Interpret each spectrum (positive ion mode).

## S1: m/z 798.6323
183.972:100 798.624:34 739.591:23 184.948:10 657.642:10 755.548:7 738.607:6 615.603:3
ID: Tentative composition C46H89NO7P+. This scan alone may not settle the call. Much of the strong signal is not assigned to this ion. Elutes at 59.3 min.

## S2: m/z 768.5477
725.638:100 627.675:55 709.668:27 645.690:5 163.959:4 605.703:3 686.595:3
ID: Ion formula C41H80NNaO8P+; adduct and structure open. This scan alone may not settle the call. Much of the strong signal is not assigned to this ion. Elutes at 59.1 min.

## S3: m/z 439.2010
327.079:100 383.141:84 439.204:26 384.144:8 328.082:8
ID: Tentative composition C26H32O4P+. Possibly formed in the source. Estimated probability 0.78. Elutes at 59.1 min.
Assigned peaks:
327.079 C18H16O4P+
383.141 C22H24O4P+ (loss of C4H8)
439.204 C26H32O4P+ (precursor)

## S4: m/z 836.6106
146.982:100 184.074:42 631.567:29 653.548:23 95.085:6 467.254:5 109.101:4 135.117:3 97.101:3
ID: Ion C46H88NNaO8P+, likely [M+Na]+ of C46H88NO8P; structure open. Likely class: Glycerophospholipids. This scan alone may not settle the call. Estimated probability 0.82. Elutes at 59.2 min.
Assigned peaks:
95.085 C7H11+
109.101 C8H13+
146.982 C2H5NaO4P+
467.254 C23H41NaO6P+

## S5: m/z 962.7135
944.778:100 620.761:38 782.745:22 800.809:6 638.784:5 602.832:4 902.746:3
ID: Tentative composition C52H100NO14+. This scan alone may not settle the call. Much of the strong signal is not assigned to this ion. Elutes at 59.1 min.

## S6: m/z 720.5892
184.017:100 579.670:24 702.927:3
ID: Tentative composition C40H83NO7P+. This scan alone may not settle the call. Elutes at 59.5 min.

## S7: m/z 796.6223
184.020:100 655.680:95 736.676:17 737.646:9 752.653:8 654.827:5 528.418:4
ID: Tentative composition C46H87NO7P+. This scan alone may not settle the call. Much of the strong signal is not assigned to this ion. Elutes at 59.1 min.

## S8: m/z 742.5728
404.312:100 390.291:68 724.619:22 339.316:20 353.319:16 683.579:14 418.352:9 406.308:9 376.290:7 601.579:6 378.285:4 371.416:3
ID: Tentative composition C42H81NO7P+. Elutes at 59.4 min.

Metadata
Species: Homo sapiens
MS platform: LTQ Orbitrap Velos
Time: 12 hours
Treatment: MERS-CoV delta35 mutant infection
Material: Calu-3 2B4 cells
Method: lipidomics, positive mode
Study: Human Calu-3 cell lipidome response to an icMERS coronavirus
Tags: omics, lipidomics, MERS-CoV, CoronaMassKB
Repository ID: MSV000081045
